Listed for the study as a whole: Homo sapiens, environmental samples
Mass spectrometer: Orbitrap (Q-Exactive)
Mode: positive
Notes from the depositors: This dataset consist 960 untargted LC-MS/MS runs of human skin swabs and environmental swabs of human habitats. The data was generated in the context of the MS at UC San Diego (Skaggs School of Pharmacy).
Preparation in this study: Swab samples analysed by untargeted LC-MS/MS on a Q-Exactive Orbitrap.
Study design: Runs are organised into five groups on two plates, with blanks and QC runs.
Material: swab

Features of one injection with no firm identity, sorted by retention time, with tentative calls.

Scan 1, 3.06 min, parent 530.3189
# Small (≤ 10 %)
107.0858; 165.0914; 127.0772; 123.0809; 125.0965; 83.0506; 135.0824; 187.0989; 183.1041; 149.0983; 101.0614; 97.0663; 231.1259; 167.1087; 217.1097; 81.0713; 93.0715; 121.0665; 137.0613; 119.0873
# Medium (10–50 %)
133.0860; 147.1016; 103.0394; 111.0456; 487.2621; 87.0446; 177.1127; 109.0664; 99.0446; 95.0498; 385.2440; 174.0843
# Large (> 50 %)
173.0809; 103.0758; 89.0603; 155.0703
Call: Tentative composition C23H48NO12+. A better scan would help confirm this.
Peak formulas, by exact mass: m/z 87.0446 C4H7O2+; m/z 89.0603 C4H9O2+; m/z 95.0498 C6H7O+; m/z 99.0446 C5H7O2+; m/z 103.0394 C4H7O3+; m/z 103.0758 C5H11O2+; m/z 107.0858 C8H11+; m/z 147.1016 C7H15O3+; m/z 155.0703 C8H11O3+; m/z 165.0914 C10H13O2+; m/z 173.0809 C8H13O4+; m/z 177.1127 C8H17O4+; m/z 385.2440 C17H37O9+
Possible structures for C23H44O12 [M+NH4]+ (probability): C=CC(=O)OCCOCCOCCOCCOCCOCCOCCOCCOCCOCCO: 28%; not listed: 72%

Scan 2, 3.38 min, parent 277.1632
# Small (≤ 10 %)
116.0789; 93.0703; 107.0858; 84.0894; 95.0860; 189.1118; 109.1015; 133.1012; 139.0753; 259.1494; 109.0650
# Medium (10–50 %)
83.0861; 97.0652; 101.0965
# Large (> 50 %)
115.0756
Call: Likely formula C13H24O6 ([M+H]+, ion C13H25O6+).
Peak formulas, by exact mass: m/z 83.0861 C6H11+; m/z 97.0652 C6H9O+; m/z 101.0965 C6H13O+; m/z 115.0756 C6H11O2+

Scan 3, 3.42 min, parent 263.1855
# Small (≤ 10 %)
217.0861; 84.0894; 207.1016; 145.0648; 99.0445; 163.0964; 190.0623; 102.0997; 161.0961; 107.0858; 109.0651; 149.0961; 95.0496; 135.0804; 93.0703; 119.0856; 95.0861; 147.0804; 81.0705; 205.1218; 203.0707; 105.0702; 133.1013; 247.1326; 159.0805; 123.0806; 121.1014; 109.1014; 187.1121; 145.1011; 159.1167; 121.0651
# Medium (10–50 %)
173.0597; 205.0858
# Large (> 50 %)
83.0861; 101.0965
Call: Tentative composition C13H27O5+.
Peak formulas, by exact mass: m/z 83.0861 C6H11+; m/z 99.0445 C5H7O2+; m/z 101.0965 C6H13O+; m/z 107.0858 C8H11+; m/z 109.0651 C7H9O+; m/z 161.0961 C11H13O+; m/z 163.0964 C7H15O4+

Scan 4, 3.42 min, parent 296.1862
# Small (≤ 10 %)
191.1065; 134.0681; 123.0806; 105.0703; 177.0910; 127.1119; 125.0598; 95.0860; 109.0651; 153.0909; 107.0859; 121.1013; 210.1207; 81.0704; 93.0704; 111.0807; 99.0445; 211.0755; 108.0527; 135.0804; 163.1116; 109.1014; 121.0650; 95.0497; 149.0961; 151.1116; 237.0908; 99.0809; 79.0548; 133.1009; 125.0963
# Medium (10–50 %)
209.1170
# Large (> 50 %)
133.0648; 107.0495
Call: Tentative composition C16H26NO4+.
Peak formulas, by exact mass: m/z 105.0703 C8H9+; m/z 107.0495 C7H7O+; m/z 127.1119 C8H15O+; m/z 133.0648 C9H9O+; m/z 177.0910 C11H13O2+; m/z 191.1065 C12H15O2+; m/z 209.1170 C12H17O3+ (C4H9NO lost)

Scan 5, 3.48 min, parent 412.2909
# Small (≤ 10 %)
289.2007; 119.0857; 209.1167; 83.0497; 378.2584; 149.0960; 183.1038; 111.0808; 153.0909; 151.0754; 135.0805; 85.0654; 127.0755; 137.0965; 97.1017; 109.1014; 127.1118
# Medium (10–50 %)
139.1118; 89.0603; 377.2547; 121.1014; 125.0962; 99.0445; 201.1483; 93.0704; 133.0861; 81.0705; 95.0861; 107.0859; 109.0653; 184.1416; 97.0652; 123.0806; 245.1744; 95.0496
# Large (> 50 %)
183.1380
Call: Likely formula C19H38O8 ([M+NH4]+, ion C19H42NO8+).
Peak formulas, by exact mass: m/z 81.0705 C6H9+; m/z 83.0497 C5H7O+; m/z 85.0654 C5H9O+; m/z 89.0603 C4H9O2+; m/z 93.0704 C7H9+; m/z 95.0496 C6H7O+; m/z 95.0861 C7H11+; m/z 97.0652 C6H9O+; m/z 97.1017 C7H13+; m/z 99.0445 C5H7O2+; m/z 107.0859 C8H11+; m/z 109.0653 C7H9O+; m/z 109.1014 C8H13+; m/z 111.0808 C7H11O+; m/z 119.0857 C9H11+; m/z 121.1014 C9H13+; m/z 127.0755 C7H11O2+; m/z 127.1118 C8H15O+; m/z 137.0965 C9H13O+; m/z 139.1118 C9H15O+; m/z 149.0960 C10H13O+; m/z 151.0754 C9H11O2+; m/z 153.0909 C9H13O2+; m/z 183.1380 C11H19O2+; m/z 201.1483 C11H21O3+; m/z 209.1167 C12H17O3+; m/z 377.2547 C19H37O7+ (H2O + NH3 lost)

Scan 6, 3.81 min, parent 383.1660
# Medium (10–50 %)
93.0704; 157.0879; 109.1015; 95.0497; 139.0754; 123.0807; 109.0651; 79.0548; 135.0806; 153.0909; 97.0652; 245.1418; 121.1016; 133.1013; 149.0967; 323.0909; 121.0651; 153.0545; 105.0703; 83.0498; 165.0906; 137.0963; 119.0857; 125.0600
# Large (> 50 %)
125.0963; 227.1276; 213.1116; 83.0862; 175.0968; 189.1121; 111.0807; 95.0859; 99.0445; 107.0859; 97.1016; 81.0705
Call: Low-mass fragments fit 149.0967 C10H13O+, 137.0963 C9H13O+, 125.0600 C7H9O2+, 121.1016 C9H13+, 121.0651 C8H9O+, 119.0857 C9H11+, 111.0807 C7H11O+, 109.1015 C8H13+, 109.0651 C7H9O+, 107.0859 C8H11+, 105.0703 C8H9+, 99.0445 C5H7O2+, 97.1016 C7H13+, 97.0652 C6H9O+, 95.0859 C7H11+, 95.0497 C6H7O+, 93.0704 C7H9+, 83.0862 C6H11+, 83.0498 C5H7O+, 81.0705 C6H9+, 79.0548 C6H7+. No formula scored well. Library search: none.

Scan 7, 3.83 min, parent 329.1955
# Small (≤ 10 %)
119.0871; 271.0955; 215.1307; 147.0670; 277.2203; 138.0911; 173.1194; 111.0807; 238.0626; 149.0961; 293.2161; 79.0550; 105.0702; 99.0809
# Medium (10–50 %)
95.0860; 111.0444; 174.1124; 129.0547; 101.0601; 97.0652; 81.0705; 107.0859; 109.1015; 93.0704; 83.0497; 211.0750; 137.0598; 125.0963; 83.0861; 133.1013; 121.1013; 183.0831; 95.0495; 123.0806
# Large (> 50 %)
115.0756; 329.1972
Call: Tentative composition C17H29O6+.
Peak formulas, by exact mass: m/z 79.0550 C6H7+; m/z 81.0705 C6H9+; m/z 83.0497 C5H7O+; m/z 83.0861 C6H11+; m/z 93.0704 C7H9+; m/z 95.0495 C6H7O+; m/z 95.0860 C7H11+; m/z 97.0652 C6H9O+; m/z 99.0809 C6H11O+; m/z 101.0601 C5H9O2+; m/z 105.0702 C8H9+; m/z 107.0859 C8H11+; m/z 109.1015 C8H13+; m/z 111.0444 C6H7O2+; m/z 111.0807 C7H11O+; m/z 115.0756 C6H11O2+; m/z 121.1013 C9H13+; m/z 129.0547 C6H9O3+; m/z 137.0598 C8H9O2+; m/z 149.0961 C10H13O+; m/z 329.1972 C17H29O6+ precursor

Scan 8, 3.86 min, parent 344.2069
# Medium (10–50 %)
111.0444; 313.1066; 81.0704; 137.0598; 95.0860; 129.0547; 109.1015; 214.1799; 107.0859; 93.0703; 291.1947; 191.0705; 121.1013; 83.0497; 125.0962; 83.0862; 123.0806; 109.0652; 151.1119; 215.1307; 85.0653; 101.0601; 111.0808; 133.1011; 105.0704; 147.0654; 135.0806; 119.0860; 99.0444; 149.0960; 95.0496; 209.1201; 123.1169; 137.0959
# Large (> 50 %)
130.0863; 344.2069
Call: Low-mass fragments fit 151.1119 C10H15O+, 130.0863 C6H12NO2+, 129.0547 C6H9O3+, 123.1169 C9H15+, 121.1013 C9H13+, 119.0860 C9H11+, 111.0808 C7H11O+, 111.0444 C6H7O2+, 109.1015 C8H13+, 109.0652 C7H9O+, 107.0859 C8H11+, 105.0704 C8H9+, 101.0601 C5H9O2+, 99.0444 C5H7O2+, 95.0860 C7H11+, 95.0496 C6H7O+, 93.0703 C7H9+, 85.0653 C5H9O+, 83.0862 C6H11+, 83.0497 C5H7O+, 81.0704 C6H9+. No formula scored well. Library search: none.

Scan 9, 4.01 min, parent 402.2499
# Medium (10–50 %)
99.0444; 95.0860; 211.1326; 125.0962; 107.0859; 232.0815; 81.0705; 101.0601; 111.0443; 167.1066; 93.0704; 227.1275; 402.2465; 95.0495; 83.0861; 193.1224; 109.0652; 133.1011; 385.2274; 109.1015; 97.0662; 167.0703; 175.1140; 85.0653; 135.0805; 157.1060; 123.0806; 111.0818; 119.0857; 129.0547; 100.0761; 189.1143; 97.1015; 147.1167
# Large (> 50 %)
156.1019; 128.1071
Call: Tentative composition C20H36NO7+.
Peak formulas, by exact mass: m/z 81.0705 C6H9+; m/z 83.0861 C6H11+; m/z 85.0653 C5H9O+; m/z 93.0704 C7H9+; m/z 95.0495 C6H7O+; m/z 95.0860 C7H11+; m/z 97.1015 C7H13+; m/z 99.0444 C5H7O2+; m/z 100.0761 C5H10NO+; m/z 101.0601 C5H9O2+; m/z 107.0859 C8H11+; m/z 109.0652 C7H9O+; m/z 109.1015 C8H13+; m/z 111.0443 C6H7O2+; m/z 119.0857 C9H11+; m/z 128.1071 C7H14NO+; m/z 129.0547 C6H9O3+; m/z 147.1167 C11H15+; m/z 156.1019 C8H14NO2+; m/z 167.0703 C9H11O3+; m/z 167.1066 C10H15O2+; m/z 189.1143 C12H15NO+•; m/z 193.1224 C12H17O2+; m/z 211.1326 C12H19O3+; m/z 227.1275 C12H19O4+; m/z 232.0815 C9H14NO6+; m/z 402.2465 C20H36NO7+ precursor

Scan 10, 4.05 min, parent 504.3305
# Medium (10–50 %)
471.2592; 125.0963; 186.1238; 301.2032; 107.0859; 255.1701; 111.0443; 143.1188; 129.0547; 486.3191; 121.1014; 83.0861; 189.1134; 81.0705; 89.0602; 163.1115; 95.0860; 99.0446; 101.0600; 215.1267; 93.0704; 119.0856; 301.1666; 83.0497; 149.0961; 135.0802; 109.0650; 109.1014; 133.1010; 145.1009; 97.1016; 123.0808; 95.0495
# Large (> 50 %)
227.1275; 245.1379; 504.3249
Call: Mass differences fit H2O to 486.3191. Low-mass fragments fit 149.0961 C10H13O+, 145.1009 C11H13+, 129.0547 C6H9O3+, 121.1014 C9H13+, 119.0856 C9H11+, 111.0443 C6H7O2+, 109.1014 C8H13+, 109.0650 C7H9O+, 107.0859 C8H11+, 101.0600 C5H9O2+, 99.0446 C5H7O2+, 97.1016 C7H13+, 95.0860 C7H11+, 95.0495 C6H7O+, 93.0704 C7H9+, 89.0602 C4H9O2+, 83.0861 C6H11+, 83.0497 C5H7O+, 81.0705 C6H9+. No formula scored well. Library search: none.

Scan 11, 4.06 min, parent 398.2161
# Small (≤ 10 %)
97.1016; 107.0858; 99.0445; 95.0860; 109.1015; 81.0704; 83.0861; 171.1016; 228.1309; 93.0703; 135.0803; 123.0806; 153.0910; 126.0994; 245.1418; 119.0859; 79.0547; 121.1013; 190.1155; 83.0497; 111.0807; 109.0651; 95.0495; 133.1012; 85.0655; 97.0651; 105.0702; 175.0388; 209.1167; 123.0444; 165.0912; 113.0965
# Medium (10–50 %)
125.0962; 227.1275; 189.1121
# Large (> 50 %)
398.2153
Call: Low-mass fragments fit 171.1016 C9H15O3+, 123.0444 C7H7O2+, 121.1013 C9H13+, 119.0859 C9H11+, 113.0965 C7H13O+, 111.0807 C7H11O+, 109.1015 C8H13+, 109.0651 C7H9O+, 107.0858 C8H11+, 105.0702 C8H9+, 99.0445 C5H7O2+, 97.1016 C7H13+, 97.0651 C6H9O+, 95.0860 C7H11+, 95.0495 C6H7O+, 93.0703 C7H9+, 85.0655 C5H9O+, 83.0861 C6H11+, 83.0497 C5H7O+, 81.0704 C6H9+, 79.0547 C6H7+. Candidate ion formulas, none certain: C20H32NO7+ 0.50. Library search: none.

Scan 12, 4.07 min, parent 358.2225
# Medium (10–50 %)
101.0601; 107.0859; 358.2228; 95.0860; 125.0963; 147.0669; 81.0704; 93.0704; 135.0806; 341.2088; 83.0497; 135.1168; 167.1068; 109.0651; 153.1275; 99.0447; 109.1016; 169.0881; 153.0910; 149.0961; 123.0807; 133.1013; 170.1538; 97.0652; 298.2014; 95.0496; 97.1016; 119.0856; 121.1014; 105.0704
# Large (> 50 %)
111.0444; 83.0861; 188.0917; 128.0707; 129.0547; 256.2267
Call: Mass differences fit C2H4O2 to 298.2014. Candidate ion formulas, none certain: C18H32NO6+ 0.77. If C18H32NO6+: fragments: 298.2014 C16H28NO4+, 256.2267 C15H30NO2+, 188.0917 C8H14NO4+, 170.1538 C10H20NO+, 167.1068 C10H15O2+, 153.1275 C10H17O+, 153.0910 C9H13O2+, 149.0961 C10H13O+, 135.1168 C10H15+, 129.0547 C6H9O3+, 128.0707 C6H10NO2+, 121.1014 C9H13+, 119.0856 C9H11+, 111.0444 C6H7O2+, 109.1016 C8H13+, 109.0651 C7H9O+, 107.0859 C8H11+, 105.0704 C8H9+, 101.0601 C5H9O2+, 99.0447 C5H7O2+, 97.1016 C7H13+, 97.0652 C6H9O+, 95.0860 C7H11+, 95.0496 C6H7O+, 93.0704 C7H9+, 83.0861 C6H11+, 83.0497 C5H7O+, 81.0704 C6H9+. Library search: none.

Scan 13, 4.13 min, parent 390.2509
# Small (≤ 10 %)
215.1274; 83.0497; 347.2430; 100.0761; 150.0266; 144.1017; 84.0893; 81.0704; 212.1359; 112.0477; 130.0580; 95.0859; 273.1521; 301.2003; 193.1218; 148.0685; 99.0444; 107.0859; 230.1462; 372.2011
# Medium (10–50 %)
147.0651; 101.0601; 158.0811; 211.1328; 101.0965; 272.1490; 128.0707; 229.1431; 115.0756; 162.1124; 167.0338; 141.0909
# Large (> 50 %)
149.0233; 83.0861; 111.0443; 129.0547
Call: Low-mass fragments fit 158.0811 C7H12NO3+, 129.0547 C6H9O3+, 128.0707 C6H10NO2+, 115.0756 C6H11O2+, 111.0443 C6H7O2+, 101.0965 C6H13O+, 101.0601 C5H9O2+, 100.0761 C5H10NO+, 83.0861 C6H11+, 83.0497 C5H7O+. No formula scored well. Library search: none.

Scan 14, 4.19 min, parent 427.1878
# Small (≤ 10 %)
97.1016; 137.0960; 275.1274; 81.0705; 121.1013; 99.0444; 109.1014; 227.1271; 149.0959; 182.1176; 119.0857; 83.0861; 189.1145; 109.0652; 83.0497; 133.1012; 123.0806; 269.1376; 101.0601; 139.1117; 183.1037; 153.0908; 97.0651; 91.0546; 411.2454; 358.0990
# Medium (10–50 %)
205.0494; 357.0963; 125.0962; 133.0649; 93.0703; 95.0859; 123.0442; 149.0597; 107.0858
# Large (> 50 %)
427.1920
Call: Low-mass fragments fit 139.1117 C9H15O+, 137.0960 C9H13O+, 123.0442 C7H7O2+, 121.1013 C9H13+, 119.0857 C9H11+, 109.1014 C8H13+, 109.0652 C7H9O+, 107.0858 C8H11+, 101.0601 C5H9O2+, 99.0444 C5H7O2+, 97.1016 C7H13+, 97.0651 C6H9O+, 95.0859 C7H11+, 93.0703 C7H9+, 91.0546 C7H7+, 83.0861 C6H11+, 83.0497 C5H7O+, 81.0705 C6H9+. No formula scored well. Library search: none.

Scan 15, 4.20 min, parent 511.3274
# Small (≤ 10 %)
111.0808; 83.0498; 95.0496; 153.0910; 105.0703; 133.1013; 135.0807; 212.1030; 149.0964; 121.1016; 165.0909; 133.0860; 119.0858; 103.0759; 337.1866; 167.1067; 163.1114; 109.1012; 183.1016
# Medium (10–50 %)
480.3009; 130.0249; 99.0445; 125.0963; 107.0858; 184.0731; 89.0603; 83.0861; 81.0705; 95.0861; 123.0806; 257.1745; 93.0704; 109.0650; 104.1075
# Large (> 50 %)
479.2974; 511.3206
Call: Low-mass fragments fit 149.0964 C10H13O+, 121.1016 C9H13+, 119.0858 C9H11+, 111.0808 C7H11O+, 109.1012 C8H13+, 109.0650 C7H9O+, 107.0858 C8H11+, 105.0703 C8H9+, 104.1075 C5H14NO+, 103.0759 C5H11O2+, 99.0445 C5H7O2+, 95.0861 C7H11+, 95.0496 C6H7O+, 93.0704 C7H9+, 89.0603 C4H9O2+, 83.0861 C6H11+, 83.0498 C5H7O+, 81.0705 C6H9+. No formula scored well. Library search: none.

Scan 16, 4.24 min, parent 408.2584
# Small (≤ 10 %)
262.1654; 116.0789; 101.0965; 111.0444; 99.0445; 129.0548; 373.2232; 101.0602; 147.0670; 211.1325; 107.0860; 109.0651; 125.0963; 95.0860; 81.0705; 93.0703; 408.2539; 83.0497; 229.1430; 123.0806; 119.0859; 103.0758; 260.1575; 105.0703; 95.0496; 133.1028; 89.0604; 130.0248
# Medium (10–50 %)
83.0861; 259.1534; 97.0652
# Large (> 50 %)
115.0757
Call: Candidate ion formulas, none certain: C19H38NO8+ 0.80. If right, neutral C19H34O8, [M+NH4]+. If C19H38NO8+: main product ions: 373.2232 C19H33O7+, 262.1654 C12H24NO5+, 259.1534 C13H23O5+, 129.0548 C6H9O3+, 115.0757 C6H11O2+, 111.0444 C6H7O2+, 101.0965 C6H13O+, 101.0602 C5H9O2+, 99.0445 C5H7O2+, 97.0652 C6H9O+, 83.0861 C6H11+. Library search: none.
